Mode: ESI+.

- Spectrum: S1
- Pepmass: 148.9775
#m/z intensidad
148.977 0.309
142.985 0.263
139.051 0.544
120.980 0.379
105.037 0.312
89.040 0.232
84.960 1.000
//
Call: Reads as inorganic or metal-containing ion. (p = 0.80). Retention 104 s.

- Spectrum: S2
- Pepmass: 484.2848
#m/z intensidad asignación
482.269 0.156
481.928 0.160
327.202 0.214 C14H31O8+
283.175 0.182 C12H27O7+
221.142 0.340
210.119 0.157
177.112 0.881 C8H17O4+
133.087 1.000 C6H13O3+
89.061 0.591 C4H9O2+
87.045 0.149 C4H7O2+
//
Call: Likely [N-]=[N+]=NCCOCCOCCOCCOCCOCCOCCOCCOCCOCCO (C20H41N3O10, [M+H]+). (p = 0.71). Retention 226 s.
Candidates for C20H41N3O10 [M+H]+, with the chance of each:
  [N-]=[N+]=NCCOCCOCCOCCOCCOCCOCCOCCOCCOCCO 0.71
  not listed 0.29

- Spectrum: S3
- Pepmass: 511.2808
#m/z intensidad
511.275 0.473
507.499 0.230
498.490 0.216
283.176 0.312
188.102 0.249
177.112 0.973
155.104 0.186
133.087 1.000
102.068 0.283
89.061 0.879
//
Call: Formula: undetermined. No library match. Retention 229 s.

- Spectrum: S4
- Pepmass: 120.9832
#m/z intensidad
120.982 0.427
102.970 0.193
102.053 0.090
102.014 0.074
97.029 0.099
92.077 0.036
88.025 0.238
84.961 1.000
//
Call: Reads as inorganic or metal-containing ion. This scan alone may not settle the call. (p = 0.56). Retention 340 s.

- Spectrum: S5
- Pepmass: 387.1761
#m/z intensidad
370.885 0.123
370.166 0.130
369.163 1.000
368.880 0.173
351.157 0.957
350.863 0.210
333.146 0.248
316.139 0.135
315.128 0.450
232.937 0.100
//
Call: Precursor loses H2O to 369.163, 2 H2O to 351.157, 3 H2O to 333.146. Formula candidates: C17H27N2O8+ (56% of fragment height). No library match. Retention 342 s.

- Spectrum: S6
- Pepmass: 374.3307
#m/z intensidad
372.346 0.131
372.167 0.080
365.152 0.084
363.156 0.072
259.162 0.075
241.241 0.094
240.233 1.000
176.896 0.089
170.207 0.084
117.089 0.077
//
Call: Formula candidates: C21H44NO4+ (26% of fragment height). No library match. Retention 367 s.

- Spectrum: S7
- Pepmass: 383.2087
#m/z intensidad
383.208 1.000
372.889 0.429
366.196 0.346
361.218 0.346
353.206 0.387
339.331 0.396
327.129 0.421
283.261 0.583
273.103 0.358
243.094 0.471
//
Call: Formula: undetermined. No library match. Retention 378 s.

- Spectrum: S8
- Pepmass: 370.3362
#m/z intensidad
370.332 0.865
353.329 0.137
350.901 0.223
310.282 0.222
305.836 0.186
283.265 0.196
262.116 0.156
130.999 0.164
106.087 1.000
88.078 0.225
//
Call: Ion formula C22H44NO3+; adduct and structure open. This scan alone may not settle the call. Retention 410 s.

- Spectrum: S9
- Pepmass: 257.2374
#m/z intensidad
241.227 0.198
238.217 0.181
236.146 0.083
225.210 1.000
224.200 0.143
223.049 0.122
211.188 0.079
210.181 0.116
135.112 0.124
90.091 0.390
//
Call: Precursor loses CH4O to 225.210. Formula: undetermined. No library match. Retention 413 s.

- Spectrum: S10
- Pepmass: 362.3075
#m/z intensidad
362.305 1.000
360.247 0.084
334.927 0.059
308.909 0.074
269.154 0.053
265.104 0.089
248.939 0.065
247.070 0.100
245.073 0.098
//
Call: Ion formula probably C21H41NNaO2+. Another ion of the same compound would help confirm this. Retention 429 s.

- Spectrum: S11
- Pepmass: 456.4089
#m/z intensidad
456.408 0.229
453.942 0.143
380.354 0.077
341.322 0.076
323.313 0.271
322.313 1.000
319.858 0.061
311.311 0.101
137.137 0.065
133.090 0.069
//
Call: Formula candidates: C27H54NO4+ (38% of fragment height). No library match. Retention 456 s.

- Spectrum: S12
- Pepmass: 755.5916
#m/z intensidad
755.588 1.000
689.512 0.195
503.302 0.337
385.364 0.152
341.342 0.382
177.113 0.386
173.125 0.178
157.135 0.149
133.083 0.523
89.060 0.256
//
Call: Formula: undetermined. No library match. Retention 507 s.

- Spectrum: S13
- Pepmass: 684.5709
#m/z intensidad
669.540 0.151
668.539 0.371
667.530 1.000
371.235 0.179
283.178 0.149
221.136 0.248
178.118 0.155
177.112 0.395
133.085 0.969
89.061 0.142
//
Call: Formula: undetermined. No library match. Retention 507 s.

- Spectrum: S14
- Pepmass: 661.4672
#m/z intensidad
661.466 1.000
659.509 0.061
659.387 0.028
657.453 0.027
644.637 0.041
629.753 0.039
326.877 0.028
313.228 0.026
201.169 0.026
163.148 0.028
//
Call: Ion formula probably C34H70KO9+. Another ion of the same compound would help confirm this. Retention 510 s.

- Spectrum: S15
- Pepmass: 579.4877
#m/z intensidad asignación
579.487 1.000 C32H67O8+ precursor
576.880 0.118
341.344 0.302 C22H45O2+
327.202 0.205 C14H31O8+
283.180 0.117
221.134 0.276
177.112 0.377
173.154 0.160 C10H21O2+
133.088 0.472
89.061 0.446
//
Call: Ion formula probably C32H67O8+. Another ion of the same compound would help confirm this. (p = 0.67). Retention 511 s.

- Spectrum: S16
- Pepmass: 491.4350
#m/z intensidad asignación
491.432 1.000 C28H59O6+ precursor
429.274 0.118
425.367 0.127 C26H49O4+
360.870 0.182
278.917 0.128
270.236 0.151
239.147 0.562 C10H23O6+
211.078 0.132
133.086 0.885
89.061 0.471
//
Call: Ion formula probably C28H59O6+. Another ion of the same compound would help confirm this. (p = 0.72). Retention 514 s.

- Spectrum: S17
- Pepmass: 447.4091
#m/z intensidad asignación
447.404 1.000 C26H55O5+ precursor
198.234 0.064
196.128 0.068
195.122 0.214 C8H19O5+
134.113 0.089
134.090 0.078
133.085 0.592
107.070 0.296 C4H11O3+
91.072 0.078
85.101 0.091 C6H13+
//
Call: Ion formula probably C26H55O5+. Another ion of the same compound would help confirm this. (p = 0.72). Retention 515 s.

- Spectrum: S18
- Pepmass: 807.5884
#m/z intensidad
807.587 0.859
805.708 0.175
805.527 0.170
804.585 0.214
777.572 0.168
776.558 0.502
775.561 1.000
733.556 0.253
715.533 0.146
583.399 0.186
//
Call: Precursor loses CH2O to 777.572, CH4O to 775.561. Formula: undetermined. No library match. Retention 530 s.

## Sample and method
Sample origin: Homo sapiens
MS platform: maXis
Material: facial skin swab
Extract: ethanol-water 1:1
Clinical group: healthy
Method: C18 reverse phase, ESI positive, maXis
Project: Shiseido skin samples
Tags: skin, beauty products
